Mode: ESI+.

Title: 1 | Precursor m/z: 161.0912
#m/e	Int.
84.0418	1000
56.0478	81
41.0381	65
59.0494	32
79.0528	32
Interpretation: Ion formula C6H13N2O3+; adduct and structure open. This ion alone may not settle the call. Some main peaks are unassigned, so the spectrum may be mixed. RT 1.5 min.

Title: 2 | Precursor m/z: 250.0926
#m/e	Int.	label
136.0609	1000	C5H6N5+ (C5H6O3 lost)
118.0149	47
97.0270	35
67.0202	24
94.0453	24
162.0732	24
Interpretation: Ion formula C10H12N5O3+; adduct and structure open. Estimated probability 1.00. RT 1.5 min.
Structure candidates, most likely first: 0.30 Adenosine, Nc1ncnc2c1ncn2C1OC(CO)C(O)C1O as [M+H-H2O]+ | 0.07 Nc1ncnc2c1ncn2C1OC(CO)=CC1O as [M+H]+ | 0.05 5-(6-aminopurin-9-yl)-3-hydroxyoxolane-2-carbaldehyde, Nc1ncnc2c1ncn2C1CC(O)C(C=O)O1 as [M+H]+ | 0.58 not listed

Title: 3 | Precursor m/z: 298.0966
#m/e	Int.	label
136.0625	1000	C5H6N5+ protonated adenine
61.0102	45	C2H5S+
75.0274	23
Interpretation: Likely 5'-methylthioadenosine, CSCC1OC(n2cnc3c(N)ncnc32)C(O)C1O (C11H15N5O3S, [M+H]+). Class: 5'-deoxyribonucleosides. Estimated probability 0.79. RT 1.5 min.
Structure candidates for C11H15N5O3S [M+H]+, most likely first: 0.79 5'-methylthioadenosine, CSCC1OC(n2cnc3c(N)ncnc32)C(O)C1O | 0.21 not listed

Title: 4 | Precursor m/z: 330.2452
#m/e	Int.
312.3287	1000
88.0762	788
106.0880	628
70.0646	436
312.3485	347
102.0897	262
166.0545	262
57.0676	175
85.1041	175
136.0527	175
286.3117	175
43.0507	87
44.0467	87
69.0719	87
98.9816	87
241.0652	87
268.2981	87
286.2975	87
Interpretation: Low-mass fragments fit 88.0762 C4H10NO+, 70.0646 C4H8N+. No formula scored well. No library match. RT 1.5 min.

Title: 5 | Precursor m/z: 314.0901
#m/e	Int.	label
136.0577	1000
97.0299	442
57.0697	98	C4H9+
70.0659	98	C4H8N+
89.0589	98	C4H9O2+
146.0939	98
164.0598	98
178.0654	98	C5H12N3O2S+ (C6H4N2O2 lost)
178.0804	98
296.3324	98
58.0656	49	C3H8N+
71.0823	49
130.0638	49	C9H8N+ (C2H8N4O4S lost)
135.0597	49	C4H11N2OS+ (C7H5N3O3 lost)
162.0716	49
164.0436	49
176.0627	49
220.0809	49	C9H10N5O2+ (C2H6O2S lost)
Interpretation: Tentatively 5'-Deoxy-5'-(methylsulfinyl)adenosine, C[S+]([O-])CC1OC(n2cnc3c(N)ncnc32)C(O)C1O or a related isomer (C11H15N5O4S, [M+H]+). A better scan would help confirm this. Estimated probability 0.65. RT 1.5 min.

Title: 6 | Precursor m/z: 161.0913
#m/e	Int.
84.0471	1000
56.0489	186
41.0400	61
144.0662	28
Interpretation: Ion formula C6H13N2O3+; adduct and structure open. This ion alone may not settle the call. Some main peaks are unassigned, so the spectrum may be mixed. RT 1.5 min.

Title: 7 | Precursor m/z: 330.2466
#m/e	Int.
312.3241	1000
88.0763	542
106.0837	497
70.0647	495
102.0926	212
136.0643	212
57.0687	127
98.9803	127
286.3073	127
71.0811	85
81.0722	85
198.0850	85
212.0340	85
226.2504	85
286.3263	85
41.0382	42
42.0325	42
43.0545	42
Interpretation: Low-mass fragments fit 102.0926 C5H12NO+, 88.0763 C4H10NO+, 70.0647 C4H8N+, 57.0687 C4H9+. No formula scored well. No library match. The spectrum may be mixed. RT 1.5 min.

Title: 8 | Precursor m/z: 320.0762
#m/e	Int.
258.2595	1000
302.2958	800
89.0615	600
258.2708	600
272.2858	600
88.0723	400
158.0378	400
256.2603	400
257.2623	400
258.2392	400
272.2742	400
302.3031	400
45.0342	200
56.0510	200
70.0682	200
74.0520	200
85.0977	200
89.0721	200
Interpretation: Ion formula C11H15N5NaO3S+; adduct and structure open. This ion alone may not settle the call. Some main peaks are unassigned, so the spectrum may be mixed. The spectrum may be mixed. RT 1.5 min.

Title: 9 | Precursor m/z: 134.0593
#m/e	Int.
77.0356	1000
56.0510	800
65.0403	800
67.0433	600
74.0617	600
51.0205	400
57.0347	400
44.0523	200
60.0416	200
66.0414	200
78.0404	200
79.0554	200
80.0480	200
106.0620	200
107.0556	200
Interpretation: Best ion formula, uncertain: C8H8NO+. Possibly formed in the source. Some main peaks are unassigned, so the spectrum may be mixed. RT 1.6 min.

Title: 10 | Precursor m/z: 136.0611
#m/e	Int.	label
119.0354	1000	C5H3N4+ (NH3 lost)
136.0593	404
92.0231	181	C4H2N3+ (CH4N2 lost)
65.0165	145
91.0537	145
67.0260	109
94.0440	109
55.0299	73	C2H3N2+ (C3H3N3 lost)
65.0369	73
93.0559	73
109.0055	73
109.0495	73	C4H5N4+ (HCN lost)
77.0097	36
78.0304	36
107.0673	36
108.0495	36
120.0787	36
121.0832	36
Interpretation: Ion formula C5H6N5+; adduct and structure open. Class: Imidazopyrimidines. A better scan would help confirm this. Estimated probability 0.96. RT 1.6 min.

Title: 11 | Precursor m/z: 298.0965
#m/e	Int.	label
136.0610	1000	C5H6N5+ protonated adenine
61.0113	44	C2H5S+
75.0262	23
Interpretation: Likely 5'-methylthioadenosine, CSCC1OC(n2cnc3c(N)ncnc32)C(O)C1O (C11H15N5O3S, [M+H]+). Class: 5'-deoxyribonucleosides. Estimated probability 0.79. RT 1.6 min.
Structure candidates for C11H15N5O3S [M+H]+, most likely first: 0.79 5'-methylthioadenosine, CSCC1OC(n2cnc3c(N)ncnc32)C(O)C1O | 0.21 not listed

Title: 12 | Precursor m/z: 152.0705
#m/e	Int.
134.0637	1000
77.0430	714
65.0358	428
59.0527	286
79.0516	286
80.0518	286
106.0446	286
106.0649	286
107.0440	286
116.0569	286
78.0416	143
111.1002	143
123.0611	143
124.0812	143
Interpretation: Ion formula C8H10NO2+; adduct and structure open. Some main peaks are unassigned, so the spectrum may be mixed. RT 1.6 min.

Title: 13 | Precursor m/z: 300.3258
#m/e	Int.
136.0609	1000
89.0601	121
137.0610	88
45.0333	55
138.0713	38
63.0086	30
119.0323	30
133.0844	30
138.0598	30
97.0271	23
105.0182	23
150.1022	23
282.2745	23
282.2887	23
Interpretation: Low-mass fragments fit 89.0601 C4H9O2+, 45.0333 C2H5O+. No formula scored well. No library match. The spectrum may be mixed. RT 1.6 min.

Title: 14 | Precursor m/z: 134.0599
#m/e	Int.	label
77.0381	1000	C6H5+ (C2H3NO lost)
56.0478	605
79.0554	233	C6H7+ (C2HNO lost)
51.0225	178	C4H3+ (C4H5NO lost)
67.0387	178
78.0342	178	C5H4N+ (C3H4O lost)
134.0572	178
44.0467	117
64.9248	117
65.0346	117
66.0437	117
72.0439	117
74.0568	117
80.0493	117	C5H6N+ (C3H2O lost)
91.0497	117
106.0620	117
107.0498	117	C7H7O+ (HCN lost)
53.0006	61
Interpretation: Ion C8H8NO+, likely [M+H]+ of C8H7NO; structure open. A better scan would help confirm this. Estimated probability 0.76. RT 1.6 min.
Structure candidates for C8H7NO [M+H]+, most likely first: 0.26 Isoindolin-1-one, OC1=NCc2ccccc21 | 0.08 2H-1,2-benzoxazine, C1=Cc2ccccc2ON1 | 0.66 not listed

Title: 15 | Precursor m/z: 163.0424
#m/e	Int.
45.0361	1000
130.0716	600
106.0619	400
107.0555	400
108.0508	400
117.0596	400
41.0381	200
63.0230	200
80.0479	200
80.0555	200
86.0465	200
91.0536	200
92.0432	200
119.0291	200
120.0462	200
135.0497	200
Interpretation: Ion formula C6H11O3S+; adduct and structure open. This ion alone may not settle the call. Some main peaks are unassigned, so the spectrum may be mixed. RT 1.6 min.

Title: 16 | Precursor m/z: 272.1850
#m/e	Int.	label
58.0655	1000	C3H8N+
230.1368	1000	C11H20NO4+ (C3H6 lost)
231.1313	667
44.0523	333
57.0686	333	C4H9+
71.0845	333	C5H11+
76.0741	333
81.0696	333	C6H9+ (C8H17NO4 lost)
115.0388	333	C5H7O3+ (C9H19NO lost)
140.0714	333	C7H10NO2+ (C7H16O2 lost)
150.9762	333
Interpretation: Best ion formula, uncertain: C14H26NO4+. A better scan would help confirm this. Estimated probability 0.79. The spectrum may be mixed. RT 1.6 min.

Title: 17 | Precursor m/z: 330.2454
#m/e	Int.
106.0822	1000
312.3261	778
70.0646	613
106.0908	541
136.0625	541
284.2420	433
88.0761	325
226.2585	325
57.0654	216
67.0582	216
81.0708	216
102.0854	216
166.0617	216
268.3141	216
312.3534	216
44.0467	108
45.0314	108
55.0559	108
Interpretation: Mass differences fit CH2O2 to 284.2420. Low-mass fragments fit 88.0761 C4H10NO+, 81.0708 C6H9+, 70.0646 C4H8N+. No formula scored well. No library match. The spectrum may be mixed. RT 1.6 min.

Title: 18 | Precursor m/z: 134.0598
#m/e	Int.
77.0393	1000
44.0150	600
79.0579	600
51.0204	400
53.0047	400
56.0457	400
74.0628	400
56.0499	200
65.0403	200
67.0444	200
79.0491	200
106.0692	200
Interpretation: Ion formula C8H8NO+; adduct and structure open. Possibly formed in the source. Some main peaks are unassigned, so the spectrum may be mixed. RT 1.6 min.

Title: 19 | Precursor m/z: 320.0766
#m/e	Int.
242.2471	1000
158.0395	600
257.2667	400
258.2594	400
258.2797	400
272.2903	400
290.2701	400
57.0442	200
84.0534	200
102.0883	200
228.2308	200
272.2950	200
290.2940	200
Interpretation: Ion formula C11H15N5NaO3S+; adduct and structure open. This ion alone may not settle the call. Some main peaks are unassigned, so the spectrum may be mixed. The spectrum may be mixed. RT 1.6 min.

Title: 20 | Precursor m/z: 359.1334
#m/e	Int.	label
243.0811	1000
285.0957	480	C14H13N4O3+ (C3H6O2 lost)
117.0521	420
172.0876	420	C10H10N3+ (C7H9NO5 lost)
73.0253	252
116.0463	252	C3H6N3O2+
172.0968	252	C8H14NO3+ (C9H5N3O2 lost)
43.0203	168
45.0342	168	C2H5O+
59.0473	168
99.0403	168
359.1384	168	precursor
53.0405	84
57.0304	84
87.0479	84
88.0208	84
95.0866	84	C7H11+
106.0808	84
Interpretation: Ion C17H19N4O5+, likely [M+H]+ of C17H18N4O5; structure open. A better scan would help confirm this. Estimated probability 0.71. RT 1.6 min.
Structure candidates, most likely first: 0.10 CC(=O)C(O)C(O)Cn1c2nc(=O)[nH]c(=O)c-2nc2cc(C)c(C)cc21 as [M+H]+ | 0.10 Cc1cc2nc3c(=O)[nH]c(=O)nc-3n(CC3OCC(O)C3O)c2cc1C as [M+H]+ | 0.03 Riboflavin, Cc1cc2nc3c(=O)[nH]c(=O)nc-3n(CC(O)C(O)C(O)CO)c2cc1C as [M+H-H2O]+ | 0.77 not listed

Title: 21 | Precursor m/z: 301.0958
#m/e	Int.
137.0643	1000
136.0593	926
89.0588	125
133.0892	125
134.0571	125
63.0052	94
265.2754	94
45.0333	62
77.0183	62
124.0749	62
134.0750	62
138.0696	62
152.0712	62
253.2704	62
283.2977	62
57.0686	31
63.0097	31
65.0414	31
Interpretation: Low-mass fragments fit 89.0588 C4H9O2+, 45.0333 C2H5O+. No formula scored well. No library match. The spectrum may be mixed. RT 1.7 min.

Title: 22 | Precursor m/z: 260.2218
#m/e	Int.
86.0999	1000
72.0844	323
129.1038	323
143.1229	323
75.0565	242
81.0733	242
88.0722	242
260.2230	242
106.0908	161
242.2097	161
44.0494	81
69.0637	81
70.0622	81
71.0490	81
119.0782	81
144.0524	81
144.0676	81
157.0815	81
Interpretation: Low-mass fragments fit 44.0494 C2H6N+. No formula scored well. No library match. RT 1.7 min.

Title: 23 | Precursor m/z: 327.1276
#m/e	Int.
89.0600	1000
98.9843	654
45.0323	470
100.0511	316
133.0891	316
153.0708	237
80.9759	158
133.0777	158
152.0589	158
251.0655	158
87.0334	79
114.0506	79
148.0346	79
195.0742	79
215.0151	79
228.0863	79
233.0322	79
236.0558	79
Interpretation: Low-mass fragments fit 89.0600 C4H9O2+, 45.0323 C2H5O+. No formula scored well. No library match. The spectrum may be mixed. RT 1.7 min.

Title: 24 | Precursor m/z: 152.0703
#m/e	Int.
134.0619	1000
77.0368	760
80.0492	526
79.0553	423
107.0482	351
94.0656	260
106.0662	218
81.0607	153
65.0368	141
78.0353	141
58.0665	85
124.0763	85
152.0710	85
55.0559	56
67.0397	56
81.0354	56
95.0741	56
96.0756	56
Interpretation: Ion formula C8H10NO2+; adduct and structure open. RT 1.7 min.

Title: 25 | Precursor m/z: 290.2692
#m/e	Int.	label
242.2469	1000	C15H32NO+ (CH4O2 lost)
290.2698	338	precursor
88.0761	251	C4H10NO+
74.0592	142	C3H8NO+
56.0498	119	C3H6N+
122.0840	105
118.0851	88	C5H12NO2+ (C11H24O lost)
57.0707	86	C4H9+
272.2530	70
58.0633	70
228.2370	55
71.0845	50	C5H11+
43.0544	29
85.0988	25
86.0582	24
Interpretation: Tentatively N,N-bis(2-hydroxyethyl)dodecan-1-amine oxide, CCCCCCCCCCCC[N+]([O-])(CCO)CCO or a related isomer (C16H35NO3, [M+H]+). Class: Organonitrogen compounds. Estimated probability 0.51. RT 1.7 min.
Structure candidates for C16H35NO3 [M+H]+, most likely first: 0.31 N,N-bis(2-hydroxyethyl)dodecan-1-amine oxide, CCCCCCCCCCCC[N+]([O-])(CCO)CCO | 0.69 not listed

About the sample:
Sample origin: Homo sapiens
MS platform: ABI Sciex 6600 TripleTOF
Sample: genotype: circLARP2 knockout; material: Cultured cells; strain: PLC/PRF/5 (PLC) hepatocellular carcinoma cell line; chromatography: HILIC; ACQUITY UPLC BEH Amide (100 x 2.1mm,1.7um)
Title: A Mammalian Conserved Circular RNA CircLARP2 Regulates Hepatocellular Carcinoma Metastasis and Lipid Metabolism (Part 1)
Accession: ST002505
